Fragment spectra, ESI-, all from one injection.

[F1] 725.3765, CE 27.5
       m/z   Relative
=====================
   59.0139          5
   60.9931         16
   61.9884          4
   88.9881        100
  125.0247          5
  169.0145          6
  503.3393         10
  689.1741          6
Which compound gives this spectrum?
Low-mass fragments fit 125.0247 C6H5O3-. Candidate ion formulas, none certain: C38H53N4O10-, score 0.14.

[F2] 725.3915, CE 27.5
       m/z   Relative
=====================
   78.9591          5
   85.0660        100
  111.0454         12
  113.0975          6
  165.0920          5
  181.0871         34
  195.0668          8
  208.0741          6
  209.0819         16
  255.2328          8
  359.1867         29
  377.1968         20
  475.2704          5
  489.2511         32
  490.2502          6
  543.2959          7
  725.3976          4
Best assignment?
Best ion formula, uncertain: C41H57O11-. Estimated probability 0.60.
Assigned peaks: m/z 85.0660 C5H9O-; m/z 111.0454 C6H7O2-; m/z 113.0975 C7H13O-; m/z 165.0920 C10H13O2-; m/z 181.0871 C10H13O3-; m/z 195.0668 C10H11O4-; m/z 209.0819 C11H13O4-; m/z 255.2328 C16H31O2-; m/z 359.1867 C21H27O5-; m/z 377.1968 C21H29O6-; m/z 475.2704 C27H39O7-; m/z 489.2511 C27H37O8-; m/z 543.2959 C31H43O8-; m/z 725.3976 C41H57O11- precursor

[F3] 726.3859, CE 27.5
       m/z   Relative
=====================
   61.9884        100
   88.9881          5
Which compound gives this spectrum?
Candidate ion formulas, none certain: C33H61NO14P-, score 0.22.

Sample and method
Organism listed for the study: Callistemon rigidus
Instrument: Q Exactive
Dataset: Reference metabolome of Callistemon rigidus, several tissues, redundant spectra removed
